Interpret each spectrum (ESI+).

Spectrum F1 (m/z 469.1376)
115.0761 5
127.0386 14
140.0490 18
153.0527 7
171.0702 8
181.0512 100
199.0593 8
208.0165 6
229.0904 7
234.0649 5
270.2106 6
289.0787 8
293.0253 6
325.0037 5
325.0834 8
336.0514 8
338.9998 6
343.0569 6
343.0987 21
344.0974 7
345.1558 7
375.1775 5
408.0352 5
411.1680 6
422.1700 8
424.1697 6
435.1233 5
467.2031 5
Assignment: Ion formula C21H25O12+; adduct and structure open. A better scan would help confirm this. RT 2.1 min.

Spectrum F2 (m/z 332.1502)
77.0393 10 C6H5+
105.0331 17 C7H5O+
115.0382 7 C5H7O3+
126.0271 8
149.0601 100 C9H9O2+ (C9H13NO3 lost)
150.0627 16
162.0624 7
169.0548 10
173.9195 6
175.0367 10
178.0875 9 C10H12NO2+ (C8H10O3 lost)
207.1403 6
213.0072 9
219.0589 11
228.0299 10
231.9504 13
237.0292 6
241.0852 7 C15H13O3+ (C3H9NO2 lost)
263.0815 5
283.9170 8
287.0114 10
307.1088 11
312.8732 6
315.1251 5 C18H19O5+ (NH3 lost)
328.0722 4
Assignment: Best ion formula, uncertain: C18H22NO5+. RT 1.9 min.

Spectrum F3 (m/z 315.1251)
77.0387 7 C6H5+
105.0338 100 C7H5O+
122.0274 10
123.0487 8
124.0770 11
137.0189 6
147.0274 9 C5H7O5+ (C13H12 lost)
148.9909 10
149.0598 86 C9H9O2+ (C9H10O3 lost)
155.0345 14 C7H7O4+ (C11H12O lost)
165.0551 8 C9H9O3+ (C9H10O2 lost)
166.0509 13
173.1065 6
230.8856 7
251.0624 9
267.8930 6
270.1783 8
276.0638 8
292.7810 5
292.8635 11
292.9349 7
293.0637 8
296.0509 4
297.0360 9
297.2438 8
302.8491 7
313.1211 7
Assignment: Tentatively Diethylene glycol dibenzoate, O=C(OCCOCCOC(=O)c1ccccc1)c1ccccc1 or a related isomer (C18H18O5, [M+H]+). RT 1.1 min.
Structure candidates for C18H18O5 [M+H]+, most likely first: 0.43 Diethylene glycol dibenzoate, O=C(OCCOCCOC(=O)c1ccccc1)c1ccccc1; 0.04 2-[2-(2-benzoyloxyethoxy)ethyl]benzoic acid, O=C(OCCOCCc1ccccc1C(=O)O)c1ccccc1; 0.53 other

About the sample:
Organism: Citrus sinensis
Mass spectrometer: maXis 4G
Preparation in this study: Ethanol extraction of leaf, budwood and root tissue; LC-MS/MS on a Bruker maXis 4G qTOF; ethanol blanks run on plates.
This injection: strain: Ruby Red scion; setting: orchard grove; material: Budwood; extract: ethanol; health: Sick; disease rating: 4; genotype: rootstock 897 (Cleo x Flying Dragon Trifoliate)
Project: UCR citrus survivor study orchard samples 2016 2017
